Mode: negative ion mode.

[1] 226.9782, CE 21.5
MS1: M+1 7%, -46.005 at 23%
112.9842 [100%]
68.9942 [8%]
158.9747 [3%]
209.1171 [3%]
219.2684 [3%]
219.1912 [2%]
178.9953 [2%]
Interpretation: Reads as inorganic or metal-containing ion. A better scan would help confirm this. Retention 18.6 min.

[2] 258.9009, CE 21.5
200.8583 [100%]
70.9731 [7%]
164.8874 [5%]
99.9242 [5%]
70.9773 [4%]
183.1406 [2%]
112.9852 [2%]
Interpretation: Reads as inorganic or metal-containing ion. A better scan would help confirm this. Retention 18.6 min.

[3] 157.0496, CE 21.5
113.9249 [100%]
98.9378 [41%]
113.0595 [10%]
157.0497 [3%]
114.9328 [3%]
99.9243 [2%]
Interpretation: Reads as inorganic or metal-containing ion. The spectrum may be mixed. Retention 18.6 min.

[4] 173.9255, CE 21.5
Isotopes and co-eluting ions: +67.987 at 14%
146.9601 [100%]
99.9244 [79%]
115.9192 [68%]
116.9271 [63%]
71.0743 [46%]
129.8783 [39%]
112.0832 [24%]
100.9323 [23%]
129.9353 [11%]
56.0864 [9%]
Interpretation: Reads as inorganic or metal-containing ion. Retention 18.6 min.

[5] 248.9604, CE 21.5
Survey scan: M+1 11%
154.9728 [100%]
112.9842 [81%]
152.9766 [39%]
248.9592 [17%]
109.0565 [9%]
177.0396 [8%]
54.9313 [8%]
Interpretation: Reads as inorganic or metal-containing ion. Retention 18.6 min.

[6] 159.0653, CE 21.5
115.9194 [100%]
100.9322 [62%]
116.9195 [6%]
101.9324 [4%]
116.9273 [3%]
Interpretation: Reads as inorganic or metal-containing ion. The spectrum may be mixed. Retention 18.6 min.

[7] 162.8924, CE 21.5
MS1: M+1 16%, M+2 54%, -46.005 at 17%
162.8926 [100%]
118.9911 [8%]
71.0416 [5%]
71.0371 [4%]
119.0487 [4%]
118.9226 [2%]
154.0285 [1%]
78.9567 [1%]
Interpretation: Reads as inorganic or metal-containing ion. A better scan would help confirm this. Retention 18.6 min.

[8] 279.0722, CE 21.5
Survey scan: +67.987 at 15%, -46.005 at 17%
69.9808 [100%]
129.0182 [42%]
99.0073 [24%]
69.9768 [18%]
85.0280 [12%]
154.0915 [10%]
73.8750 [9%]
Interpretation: Tentative composition C10H15O9-. Much of the strong signal is not assigned to this ion. Retention 18.6 min.

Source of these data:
Organism: Solanum lycopersicum
Instrument: Thermo Q Exactive Plus Orbitrap
Material: roots
Method: C30 reversed phase, negative mode
Strain: Moneymaker
Extract: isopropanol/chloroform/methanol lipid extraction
Treatment: hypoxia (48 h waterlogging)
This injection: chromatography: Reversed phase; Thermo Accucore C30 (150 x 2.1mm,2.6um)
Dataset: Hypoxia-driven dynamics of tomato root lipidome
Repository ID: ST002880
